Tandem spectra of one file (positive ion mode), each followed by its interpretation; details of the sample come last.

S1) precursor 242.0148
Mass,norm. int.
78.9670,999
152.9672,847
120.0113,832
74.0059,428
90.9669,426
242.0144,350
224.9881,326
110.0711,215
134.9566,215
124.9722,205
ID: Precursor loses NH3 to 224.9881. Likely 3-Mercaptolactate-cysteine disulfide, NC(CSSCC(O)C(=O)O)C(=O)O (C6H11NO5S2, [M+H]+).
Chance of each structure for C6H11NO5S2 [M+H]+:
  3-Mercaptolactate-cysteine disulfide, NC(CSSCC(O)C(=O)O)C(=O)O 75%
  none of these 25%

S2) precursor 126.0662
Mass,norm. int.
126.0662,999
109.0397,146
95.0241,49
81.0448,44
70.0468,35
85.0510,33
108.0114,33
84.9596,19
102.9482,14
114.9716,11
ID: Precursor loses NH3 to 109.0397, CH5N to 95.0241, CH3NO to 81.0448. Ion formula probably C5H8N3O+. The call may need more than this one scan.
Chance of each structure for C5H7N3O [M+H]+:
  3-Methyl-cytosine, CN1C(=N)C=CNC1=O 33%
  1-Methylcytosine, Cn1ccc(N)nc1=O 13%
  none of these 54%

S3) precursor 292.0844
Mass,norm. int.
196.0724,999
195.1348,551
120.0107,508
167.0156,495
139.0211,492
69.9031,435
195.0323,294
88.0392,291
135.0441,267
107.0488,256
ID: Main product ions: 195.0323 C6H11O5S+, 167.0156 C8H7O2S+, 139.0211 C7H7OS+, 120.0107 C3H6NO2S+. [M+H]+ of C11H17NO6S; best candidate, uncertain: Hawkinsin, NC(CSC1CC(O)C=CC1(O)CC(=O)O)C(=O)O.

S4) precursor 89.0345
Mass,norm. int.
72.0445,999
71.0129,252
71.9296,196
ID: Ion formula probably C2H5N2O2+. Some main peaks are unassigned, so the spectrum may be mixed.

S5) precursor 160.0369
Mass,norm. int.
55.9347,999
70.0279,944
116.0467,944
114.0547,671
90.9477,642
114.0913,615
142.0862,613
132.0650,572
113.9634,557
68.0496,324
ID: Precursor loses CO2 to 116.0467. Ion formula probably C7H7NNaO2+. The call may need more than this one scan. Some main peaks are unassigned, so the spectrum may be mixed.

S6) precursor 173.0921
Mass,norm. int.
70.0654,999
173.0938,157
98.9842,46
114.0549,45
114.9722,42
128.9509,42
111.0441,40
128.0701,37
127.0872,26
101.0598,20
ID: Assigned ions: 114.0549 C5H8NO2+, 70.0654 C4H8N+. [M+H]+ of C7H12N2O3; a weak lead is H-pro-gly-oh, O=C(O)CNC(=O)C1CCCN1 or something close to it.
Chance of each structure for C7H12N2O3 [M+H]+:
  H-pro-gly-oh, O=C(O)CNC(=O)C1CCCN1 60%
  none of these 40%

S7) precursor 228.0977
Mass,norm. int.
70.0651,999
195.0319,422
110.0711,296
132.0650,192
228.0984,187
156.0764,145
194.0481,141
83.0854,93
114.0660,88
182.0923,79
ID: Likely formula C9H13N3O4 ([M+H]+, ion C9H14N3O4+).

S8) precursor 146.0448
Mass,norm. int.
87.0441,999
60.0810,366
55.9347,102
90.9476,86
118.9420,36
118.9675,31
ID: Ion formula probably C5H8NO4+.

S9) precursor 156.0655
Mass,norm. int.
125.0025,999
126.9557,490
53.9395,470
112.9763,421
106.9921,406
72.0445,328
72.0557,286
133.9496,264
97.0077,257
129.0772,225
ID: Ion formula probably C7H10NO3+. Some main peaks are unassigned, so the spectrum may be mixed.

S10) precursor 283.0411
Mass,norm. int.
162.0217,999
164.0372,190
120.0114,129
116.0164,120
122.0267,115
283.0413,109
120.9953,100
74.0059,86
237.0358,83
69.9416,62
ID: Likely n-monoacetylcystine, CC(=O)NC(CSSCC(N)C(=O)O)C(=O)O (C8H14N2O5S2, [M+H]+).
Chance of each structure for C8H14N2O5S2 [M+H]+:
  n-monoacetylcystine, CC(=O)NC(CSSCC(N)C(=O)O)C(=O)O 74%
  none of these 26%

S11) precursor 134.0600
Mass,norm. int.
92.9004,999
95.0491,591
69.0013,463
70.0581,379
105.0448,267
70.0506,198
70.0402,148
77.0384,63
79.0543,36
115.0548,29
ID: Ion formula probably C8H8NO+. Some main peaks are unassigned, so the spectrum may be mixed.

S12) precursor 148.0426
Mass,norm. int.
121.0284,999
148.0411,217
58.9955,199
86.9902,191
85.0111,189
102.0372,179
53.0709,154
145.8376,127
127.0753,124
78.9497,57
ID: Precursor loses CH2O2 to 102.0372. Likely formula C5H9NO2S ([M+H]+, ion C5H10NO2S+). Some main peaks are unassigned, so the spectrum may be mixed.

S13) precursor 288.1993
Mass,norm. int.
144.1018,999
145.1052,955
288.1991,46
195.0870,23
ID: Tentative formulas, best first: C15H30NO2S+ (score 0.78, explains 89%). The first would be C15H29NO2S as [M+H]+. Under C15H30NO2S+: fragment formulas: 145.1052 C8H17S+, 144.1018 C7H14NO2+. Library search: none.

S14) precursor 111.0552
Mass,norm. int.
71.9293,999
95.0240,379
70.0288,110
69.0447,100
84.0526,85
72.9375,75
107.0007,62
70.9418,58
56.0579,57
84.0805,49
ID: Precursor loses C2H2O to 69.0447. Fragment formulas: 95.0240 C4H3N2O+, 70.0288 C3H4NO+, 69.0447 C3H5N2+. Composition C5H7N2O+; not identified further. Some main peaks are unassigned, so the spectrum may be mixed.

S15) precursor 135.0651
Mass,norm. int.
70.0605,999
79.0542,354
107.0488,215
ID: Likely formula C5H10O4 ([M+H]+, ion C5H11O4+). Some main peaks are unassigned, so the spectrum may be mixed.

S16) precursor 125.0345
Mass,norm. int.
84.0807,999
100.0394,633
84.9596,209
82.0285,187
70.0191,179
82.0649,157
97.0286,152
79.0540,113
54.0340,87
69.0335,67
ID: Precursor loses HNCO to 82.0285. Ion formula probably C5H5N2O2+. The call may need more than this one scan. Some main peaks are unassigned, so the spectrum may be mixed.

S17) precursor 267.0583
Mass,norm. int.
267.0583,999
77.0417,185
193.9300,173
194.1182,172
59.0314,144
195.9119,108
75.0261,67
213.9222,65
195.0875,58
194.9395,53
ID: No confident formula. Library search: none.

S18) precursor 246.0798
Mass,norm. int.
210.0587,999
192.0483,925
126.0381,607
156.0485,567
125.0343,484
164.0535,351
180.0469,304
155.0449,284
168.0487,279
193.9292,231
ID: Precursor loses 2 H2O to 210.0587, 3 H2O to 192.0483. No confident formula. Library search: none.

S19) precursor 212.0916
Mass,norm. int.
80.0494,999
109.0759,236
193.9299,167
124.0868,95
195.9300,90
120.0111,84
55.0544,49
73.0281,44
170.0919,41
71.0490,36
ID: Precursor loses C5H8O4 to 80.0494. [M]+ of C10H14NO4; best candidate, uncertain: 2-(hydroxymethyl)-5-pyridin-1-ium-1-yloxolane-3,4-diol, OCC1OC([n+]2ccccc2)C(O)C1O.
Chance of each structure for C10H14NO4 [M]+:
  2-(hydroxymethyl)-5-pyridin-1-ium-1-yloxolane-3,4-diol, OCC1OC([n+]2ccccc2)C(O)C1O 51%
  2-pyridin-1-ium-1-yloxane-3,4,5-triol, OC1COC([n+]2ccccc2)C(O)C1O 6%
  none of these 43%

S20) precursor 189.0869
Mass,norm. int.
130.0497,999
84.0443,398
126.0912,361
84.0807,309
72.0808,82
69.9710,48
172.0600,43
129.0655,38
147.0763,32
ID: Main product ions: 130.0497 C5H8NO3+, 84.0807 C5H10N+, 84.0443 C4H6NO+. Likely Aceglutamide, CC(=O)NC(CCC(N)=O)C(=O)O (C7H12N2O4, [M+H]+). Class: Carboxylic acids and derivatives.
Chance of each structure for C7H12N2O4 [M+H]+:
  Aceglutamide, CC(=O)NC(CCC(N)=O)C(=O)O 75%
  none of these 25%

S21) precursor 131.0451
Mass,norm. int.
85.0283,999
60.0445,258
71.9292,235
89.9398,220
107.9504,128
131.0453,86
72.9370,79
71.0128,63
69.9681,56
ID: Assigned ions: 71.0128 C3H3O2+, 60.0445 C2H6NO+. Likely formula C4H6N2O3 ([M+H]+, ion C4H7N2O3+).

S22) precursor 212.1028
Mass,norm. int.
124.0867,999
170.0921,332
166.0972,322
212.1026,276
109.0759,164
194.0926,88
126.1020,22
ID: Precursor loses C2H2O to 170.0921, CH2O2 to 166.0972. Assigned ions: 170.0921 C7H12N3O2+, 124.0867 C6H10N3+. [M+H]+ of C9H13N3O3; best candidate, uncertain: N-Acetyl-1-methyl-histidine, CC(=O)NC(Cc1cn(C)cn1)C(=O)O. Class: Carboxylic acids and derivatives.
Chance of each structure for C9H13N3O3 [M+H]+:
  N-Acetyl-1-methyl-histidine, CC(=O)NC(Cc1cn(C)cn1)C(=O)O 51%
  N-Acetyl-3-methylhistidine, CC(=O)NC(Cc1cncn1C)C(=O)O 5%
  none of these 44%

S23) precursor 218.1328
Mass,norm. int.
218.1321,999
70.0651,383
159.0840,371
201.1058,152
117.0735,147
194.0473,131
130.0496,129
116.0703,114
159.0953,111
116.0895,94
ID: Precursor loses NH3 to 201.1058. By mass alone: 70.0651 C4H8N+. No confident formula. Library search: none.

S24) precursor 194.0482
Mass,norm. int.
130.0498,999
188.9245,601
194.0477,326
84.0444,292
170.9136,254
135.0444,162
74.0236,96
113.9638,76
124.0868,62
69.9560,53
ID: Ion formula probably C6H12NO4S+. The call may need more than this one scan.

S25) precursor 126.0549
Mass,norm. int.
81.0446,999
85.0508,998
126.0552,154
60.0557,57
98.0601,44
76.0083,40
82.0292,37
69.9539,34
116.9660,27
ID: Ion formula probably C6H8NO2+.

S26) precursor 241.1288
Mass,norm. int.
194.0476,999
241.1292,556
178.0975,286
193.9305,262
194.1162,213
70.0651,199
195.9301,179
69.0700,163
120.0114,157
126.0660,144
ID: By mass alone: 126.0660 C5H8N3O+, 70.0651 C4H8N+. No confident formula. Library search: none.

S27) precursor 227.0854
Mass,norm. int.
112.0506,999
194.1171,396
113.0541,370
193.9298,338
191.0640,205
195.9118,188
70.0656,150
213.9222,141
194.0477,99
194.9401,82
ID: Precursor loses 2 H2O to 191.0640. By mass alone: 70.0656 C4H8N+. No confident formula. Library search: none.

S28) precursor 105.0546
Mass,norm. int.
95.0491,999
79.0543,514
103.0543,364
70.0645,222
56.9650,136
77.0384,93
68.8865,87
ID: By mass alone: 70.0645 C4H8N+. No confident formula. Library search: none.

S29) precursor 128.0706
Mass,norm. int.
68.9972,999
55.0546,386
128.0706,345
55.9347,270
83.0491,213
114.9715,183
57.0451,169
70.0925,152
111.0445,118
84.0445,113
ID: Precursor loses NH3 to 111.0445, CH3NO to 83.0491, C3H9N to 68.9972. Likely formula C6H9NO2 ([M+H]+, ion C6H10NO2+).

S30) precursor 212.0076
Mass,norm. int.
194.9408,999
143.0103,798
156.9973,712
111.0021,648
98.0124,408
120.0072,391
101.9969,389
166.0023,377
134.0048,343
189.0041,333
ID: Precursor loses CH2O2 to 166.0023. No confident formula. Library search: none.
